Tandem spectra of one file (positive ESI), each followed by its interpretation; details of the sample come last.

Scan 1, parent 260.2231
# MAJOR, over 15%
198.1846 [C12H24NO+ (loss of C2H6O2)]
# MINOR, up to 15%
86.0613 106.0894 106.1444 192.1240 200.2110 211.9947
-> C14H30NO3+; most likely C14H29NO3 as [M+H]+. No structure assigned. This scan alone may not settle the call. Estimated probability 0.71. Retention time: 195 s.
Chance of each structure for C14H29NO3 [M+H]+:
- N-[2-(2-hydroxyethoxy)ethyl]decanamide, CCCCCCCCCC(=O)NCCOCCO: 34%
- none of these: 66%

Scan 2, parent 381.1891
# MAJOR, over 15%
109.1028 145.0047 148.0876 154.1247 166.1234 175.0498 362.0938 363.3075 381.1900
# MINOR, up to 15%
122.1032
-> The ion is C18H30NaO7+. This scan alone may not settle the call. Much of the strong signal is not assigned to this ion. Retention time: 195 s.

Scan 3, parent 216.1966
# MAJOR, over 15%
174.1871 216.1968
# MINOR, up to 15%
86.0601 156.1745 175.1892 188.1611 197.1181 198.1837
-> Best ion formula, uncertain: C12H26NO2+. This scan alone may not settle the call. Retention time: 195 s.

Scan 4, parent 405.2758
# MAJOR, over 15%
154.1237 208.1339 [C12H18NO2+] 220.1332 [C13H18NO2+] 250.1428 [C14H20NO3+] 252.1600 [C14H22NO3+]
# MINOR, up to 15%
155.1264 166.1227 [C10H16NO+] 234.1524 253.1633 405.2776 [precursor]
-> C23H37N2O4+; most likely C23H36N2O4 as [M+H]+. No structure assigned. Estimated probability 0.84. Retention time: 197 s.

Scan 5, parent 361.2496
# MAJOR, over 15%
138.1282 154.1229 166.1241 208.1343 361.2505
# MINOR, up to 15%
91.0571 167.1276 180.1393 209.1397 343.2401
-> By mass alone: 154.1229 C9H16NO+, 138.1282 C9H16N+. Retention time: 198 s.

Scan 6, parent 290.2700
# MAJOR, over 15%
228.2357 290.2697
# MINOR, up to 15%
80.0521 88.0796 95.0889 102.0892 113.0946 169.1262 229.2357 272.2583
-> Best ion formula, uncertain: C16H36NO3+. This scan alone may not settle the call. Retention time: 198 s.

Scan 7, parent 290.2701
# MAJOR, over 15%
228.2318 [C14H30NO+ (loss of C2H6O2)] 290.2689 [precursor]
# MINOR, up to 15%
88.0758 [C4H10NO+] 102.0924 126.1263 154.1246 213.1460 229.2407 258.2926 272.2571 [C16H34NO2+ (loss of H2O)]
-> C16H36NO3+; most likely C16H35NO3 as [M+H]+. No structure assigned. This scan alone may not settle the call. Estimated probability 0.75. Retention time: 199 s.

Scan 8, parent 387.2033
# MAJOR, over 15%
91.0550 105.0703 [C8H9+] 119.0865 147.1171 [C11H15+] 148.1194
# MINOR, up to 15%
81.0709 107.0696 [C4H11O3+] 123.0485 187.1448 189.1690
-> Best ion formula, uncertain: C19H31O8+. This scan alone may not settle the call. Estimated probability 0.67. Retention time: 199 s.
Chance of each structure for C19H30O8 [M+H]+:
- Citroside A, CC(=O)C=C=C1C(C)(C)CC(O)CC1(C)OC1OC(CO)C(O)C(O)C1O: 24%
- none of these: 76%

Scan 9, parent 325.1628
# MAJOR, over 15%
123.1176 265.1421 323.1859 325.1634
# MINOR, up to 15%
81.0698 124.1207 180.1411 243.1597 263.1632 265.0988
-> Best ion formula, uncertain: C15H26NaO6+. This scan alone may not settle the call. Retention time: 210 s.

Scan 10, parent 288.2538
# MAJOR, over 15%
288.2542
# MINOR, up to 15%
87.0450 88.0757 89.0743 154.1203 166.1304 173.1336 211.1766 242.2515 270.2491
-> C16H34NO3+; most likely C16H33NO3 as [M+H]+. No structure assigned. Retention time: 211 s.

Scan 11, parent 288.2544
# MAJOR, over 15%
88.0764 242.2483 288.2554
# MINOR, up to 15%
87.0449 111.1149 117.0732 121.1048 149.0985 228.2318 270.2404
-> Formula candidates: C16H34NO3+ (score 0.68, explains 30%). Top candidate: [M+H]+ of C16H33NO3. If C16H34NO3+: fragments: 242.2483 C15H32NO+, 228.2318 C14H30NO+, 88.0764 C4H10NO+. Neutral losses: CH2O2 to 242.2483, C2H4O2 to 228.2318. Retention time: 211 s.

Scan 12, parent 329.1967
# MAJOR, over 15%
79.0536 [C6H7+] 81.0700 [C6H9+] 93.0699 [C7H9+] 121.1034 149.1329 [C11H17+] 189.1679
# MINOR, up to 15%
95.0864 98.9850 174.9929 227.1703
-> C17H29O6+; most likely C17H28O6 as [M+H]+. No structure assigned. Likely class: Carboxylic acids and derivatives. This scan alone may not settle the call. Estimated probability 0.84. Retention time: 213 s.

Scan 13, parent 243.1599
# MAJOR, over 15%
81.0699 [C6H9+] 123.1167 [C9H15+] 125.0984 126.0998 182.1648
# MINOR, up to 15%
127.1089 186.0991 215.1295 224.1593 243.1563 [precursor]
-> C13H23O4+; most likely C13H22O4 as [M+H]+. No structure assigned. This scan alone may not settle the call. Estimated probability 0.85. Retention time: 213 s.

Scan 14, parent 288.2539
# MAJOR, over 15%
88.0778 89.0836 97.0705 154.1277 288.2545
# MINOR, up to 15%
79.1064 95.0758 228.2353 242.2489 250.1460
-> The ion is C16H34NO3+. This scan alone may not settle the call. Retention time: 213 s.

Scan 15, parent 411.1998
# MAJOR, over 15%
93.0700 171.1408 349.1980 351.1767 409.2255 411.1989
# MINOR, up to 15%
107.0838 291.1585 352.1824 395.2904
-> The ion is C19H32NaO8+. This scan alone may not settle the call. Retention time: 213 s.

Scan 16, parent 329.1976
# MAJOR, over 15%
79.0549 [C6H7+] 81.0702 [C6H9+] 91.0550 [C7H7+] 93.0701 [C7H9+] 107.0854 [C8H11+] 109.1013 [C8H13+] 121.1015 [C9H13+] 149.1334 154.1228 189.1635 [C14H21+]
-> C17H29O6+; most likely C17H28O6 as [M+H]+. No structure assigned. Likely class: Carboxylic acids and derivatives. This scan alone may not settle the call. Estimated probability 0.84. Retention time: 214 s.

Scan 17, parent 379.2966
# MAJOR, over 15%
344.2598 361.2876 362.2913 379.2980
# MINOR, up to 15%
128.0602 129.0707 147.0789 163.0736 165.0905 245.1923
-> Formula candidates: C20H44O4P+ (score 0.12, explains 27%). Neutral losses: H2O + NH3 to 344.2598. Retention time: 214 s.

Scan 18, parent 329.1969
# MAJOR, over 15%
81.0699 [C6H9+] 91.0554 93.0710 107.0859 [C8H11+] 119.0863 121.1043 149.1329 [C11H17+] 150.1371 154.1260 189.1627 [C14H21+]
-> C17H29O6+; most likely C17H28O6 as [M+H]+. No structure assigned. This scan alone may not settle the call. Estimated probability 0.86. Retention time: 215 s.

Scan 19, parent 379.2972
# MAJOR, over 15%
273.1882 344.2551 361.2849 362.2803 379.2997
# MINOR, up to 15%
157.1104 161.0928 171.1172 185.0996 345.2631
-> Formula candidates: C22H39N2O3+ (score 0.26, explains 38%). Neutral losses: H2O to 361.2849. By mass alone: 171.1172 C13H15+. Retention time: 215 s.

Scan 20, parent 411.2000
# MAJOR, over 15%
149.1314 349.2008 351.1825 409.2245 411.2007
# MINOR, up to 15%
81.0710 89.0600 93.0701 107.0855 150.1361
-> C19H32NaO8+; most likely C19H32O8 as [M+Na]+. No structure assigned. Retention time: 215 s.

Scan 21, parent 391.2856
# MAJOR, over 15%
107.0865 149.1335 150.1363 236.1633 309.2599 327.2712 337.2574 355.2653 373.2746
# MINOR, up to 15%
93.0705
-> The ion is C24H39O4+. This scan alone may not settle the call. Retention time: 216 s.

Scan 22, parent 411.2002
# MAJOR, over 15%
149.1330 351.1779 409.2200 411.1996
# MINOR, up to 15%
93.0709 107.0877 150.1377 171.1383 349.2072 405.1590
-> The ion is C19H32NaO8+. This scan alone may not settle the call. Retention time: 216 s.

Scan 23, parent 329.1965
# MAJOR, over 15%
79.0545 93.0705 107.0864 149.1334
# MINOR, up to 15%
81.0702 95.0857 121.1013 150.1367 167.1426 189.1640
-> C17H29O6+; most likely C17H28O6 as [M+H]+. No structure assigned. Retention time: 217 s.

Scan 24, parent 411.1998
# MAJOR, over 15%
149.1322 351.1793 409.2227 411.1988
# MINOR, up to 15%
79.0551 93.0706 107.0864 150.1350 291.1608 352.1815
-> The ion is C19H32NaO8+. This scan alone may not settle the call. Retention time: 217 s.

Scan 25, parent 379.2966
# MAJOR, over 15%
361.2862 [C22H37N2O2+ (loss of H2O)] 379.2977 [precursor]
# MINOR, up to 15%
115.0887 117.0733 147.0859 154.1227 [C9H16NO+] 199.1112 [C14H15O+] 273.1884 344.2581 [C22H34NO2+ (loss of H2O + NH3)] 362.2859
-> C22H39N2O3+; most likely C22H38N2O3 as [M+H]+. No structure assigned. This scan alone may not settle the call. Estimated probability 0.74. Retention time: 217 s.

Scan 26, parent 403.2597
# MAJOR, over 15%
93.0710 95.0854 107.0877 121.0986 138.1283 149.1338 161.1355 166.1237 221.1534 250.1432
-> Best ion formula, uncertain: C23H35N2O4+. Retention time: 217 s.

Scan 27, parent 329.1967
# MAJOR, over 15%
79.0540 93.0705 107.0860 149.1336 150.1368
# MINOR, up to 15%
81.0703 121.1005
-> The ion is C17H29O6+. This scan alone may not settle the call. Retention time: 218 s.

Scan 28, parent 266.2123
# MAJOR, over 15%
95.0859 [C7H11+] 113.0956 [C7H13O+] 154.1228 [C9H16NO+] 266.2129 [precursor]
# MINOR, up to 15%
105.0689 [C8H9+] 146.1094 170.0721 176.0739 216.1411 248.2009 [C16H26NO+ (loss of H2O)]
-> Best ion formula, uncertain: C16H28NO2+. Estimated probability 0.81. Retention time: 218 s.

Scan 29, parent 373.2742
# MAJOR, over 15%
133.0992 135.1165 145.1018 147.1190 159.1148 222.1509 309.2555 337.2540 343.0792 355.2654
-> The ion is C24H37O3+. Retention time: 218 s.

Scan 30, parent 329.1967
# MAJOR, over 15%
93.0699 [C7H9+] 107.0860 [C8H11+] 149.1331 [C11H17+]
# MINOR, up to 15%
79.0546 [C6H7+] 81.0711 95.0510 109.1027 121.1019 [C9H13+] 150.1378
-> C17H29O6+; most likely C17H28O6 as [M+H]+. No structure assigned. Likely class: Carboxylic acids and derivatives. Estimated probability 0.87. Retention time: 218 s.

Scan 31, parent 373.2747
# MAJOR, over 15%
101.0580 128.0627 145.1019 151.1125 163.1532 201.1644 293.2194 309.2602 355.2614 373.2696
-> The ion is C24H37O3+. This scan alone may not settle the call. Retention time: 219 s.

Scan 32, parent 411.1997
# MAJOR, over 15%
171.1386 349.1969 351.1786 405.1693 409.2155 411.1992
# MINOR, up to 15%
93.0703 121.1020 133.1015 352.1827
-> The ion is C19H32NaO8+. This scan alone may not settle the call. Retention time: 219 s.

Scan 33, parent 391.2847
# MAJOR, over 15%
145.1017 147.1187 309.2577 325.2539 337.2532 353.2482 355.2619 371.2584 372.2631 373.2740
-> The ion is C24H39O4+. Retention time: 220 s.

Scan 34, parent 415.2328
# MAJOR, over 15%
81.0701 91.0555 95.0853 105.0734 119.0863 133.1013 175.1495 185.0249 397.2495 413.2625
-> Best ion formula, uncertain: C21H35O8+. Retention time: 220 s.

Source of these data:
Organism or sample type: Homo sapiens
MS platform: maXis
Sample metadata: method: maXis QTOF LC-MS
Project: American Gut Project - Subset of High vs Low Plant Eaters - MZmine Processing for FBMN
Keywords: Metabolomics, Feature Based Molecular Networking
